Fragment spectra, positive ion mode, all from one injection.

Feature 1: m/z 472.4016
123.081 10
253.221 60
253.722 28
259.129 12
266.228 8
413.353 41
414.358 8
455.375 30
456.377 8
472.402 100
Mass differences fit NH3 to 455.375. By mass alone: 123.081 C8H11O+. Elutes at 6.1 min.

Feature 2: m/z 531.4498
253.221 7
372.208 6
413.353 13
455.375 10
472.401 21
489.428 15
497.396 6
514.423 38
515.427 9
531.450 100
Candidate ion formulas, none certain: C31H60N2NaO3+ (score 0.18, explains 48%); C28H59N4O5+ (score 0.09, explains 59%). Mass differences fit NH3 to 514.423. Elutes at 6.1 min.

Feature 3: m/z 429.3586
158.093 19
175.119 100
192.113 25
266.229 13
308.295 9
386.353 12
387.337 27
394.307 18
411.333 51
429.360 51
Mass differences fit HNCO to 386.353. By mass alone: 158.093 C6H12N3O2+. Elutes at 6.1 min.

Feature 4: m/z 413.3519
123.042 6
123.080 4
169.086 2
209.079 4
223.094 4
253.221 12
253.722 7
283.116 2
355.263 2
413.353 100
By mass alone: 123.080 C8H11O+. Elutes at 6.1 min.

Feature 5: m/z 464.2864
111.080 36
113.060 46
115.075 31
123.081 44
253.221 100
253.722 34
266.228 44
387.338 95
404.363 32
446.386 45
The ion is C22H42NO9+. This scan alone may not settle the call. Elutes at 6.2 min.

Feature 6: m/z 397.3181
123.042 2
123.080 2 C8H11O+
172.108 16 C7H14N3O2+
209.079 3
253.221 9
267.122 3
338.269 9 C20H36NO3+ (CH5N3 lost)
380.291 22 C21H38N3O3+ (NH3 lost)
381.295 2
397.318 100 C21H41N4O3+ (precursor)
Tentative composition C21H41N4O3+. Elutes at 6.2 min.

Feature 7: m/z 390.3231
113.060 2
115.075 2
120.081 2
123.080 2
149.024 4
288.269 4
331.275 100 C21H35N2O+ (CH5N3 lost)
332.278 13
373.297 19 C22H37N4O+ (NH3 lost)
390.323 36 C22H40N5O+ (precursor)
Tentative composition C22H40N5O+. Elutes at 6.4 min.

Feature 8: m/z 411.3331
115.087 2 C5H11N2O+
116.071 2 C5H10NO2+
158.093 8 C6H12N3O2+
175.119 6 C6H15N4O2+
351.301 2 C21H39N2O2+ (CH4N2O lost)
352.285 5 C21H38NO3+ (CH5N3 lost)
393.323 1 C22H41N4O2+ (H2O lost)
394.307 10 C22H40N3O3+ (NH3 lost)
395.310 1
411.333 100 C22H43N4O3+ (precursor)
A weak lead: FA 16:1 amide of arginine, C22H42N4O3, [M+H]+. Elutes at 6.5 min.

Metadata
Sample origin: Pseudomonas sp. GV058
Instrument: Q Exactive
Study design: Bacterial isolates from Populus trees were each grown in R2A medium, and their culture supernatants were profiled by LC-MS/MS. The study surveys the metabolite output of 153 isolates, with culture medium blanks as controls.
Strain: Pseudomonas sp. GV058
Method: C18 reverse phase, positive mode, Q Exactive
Material: culture supernatant
Extract: methanol-water (1:1)
Medium: R2A
Study: Populus trees 153 microbial isolates
